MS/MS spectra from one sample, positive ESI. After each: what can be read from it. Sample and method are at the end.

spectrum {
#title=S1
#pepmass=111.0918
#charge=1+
111.0918 100 C6H11N2+ precursor
70.0405 16
70.0658 13 C4H8N+ loss of C2H3N
96.0686 6
83.0608 5 C4H7N2+ loss of C2H4
93.0450 3
69.0455 1 C3H5N2+ loss of C3H6
82.0530 1
}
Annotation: Ion formula probably C6H11N2+. Retention time: 17.2 min.

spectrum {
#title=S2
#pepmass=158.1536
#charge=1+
158.1537 100 C9H20NO+ precursor
58.0658 31 C3H8N+
123.1169 9 C9H15+ loss of H2O + NH3
102.0914 5 C5H12NO+ loss of C4H8
57.0705 2 C4H9+
113.9592 1
85.0652 1
}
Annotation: [M+H]+ of C9H19NO, probably 2,2,6,6-Tetramethyl-4-piperidinol, CC1(C)CC(O)CC(C)(C)N1. Retention time: 17.2 min.
Ranked candidates for C9H19NO [M+H]+: 2,2,6,6-Tetramethyl-4-piperidinol, CC1(C)CC(O)CC(C)(C)N1 (0.77) | other (0.23)

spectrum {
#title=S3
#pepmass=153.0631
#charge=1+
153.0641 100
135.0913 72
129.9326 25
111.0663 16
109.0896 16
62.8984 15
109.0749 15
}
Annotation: Mass differences fit CO2 to 109.0749. Fragments with one fitting formula: 111.0663 C4H7N4+. No confident formula. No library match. Retention time: 17.2 min.

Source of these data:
Organism or sample type: Homo sapiens
Instrument: Q-Exactive HF
Run details: time: after training; treatment: after mindfulness training
Title: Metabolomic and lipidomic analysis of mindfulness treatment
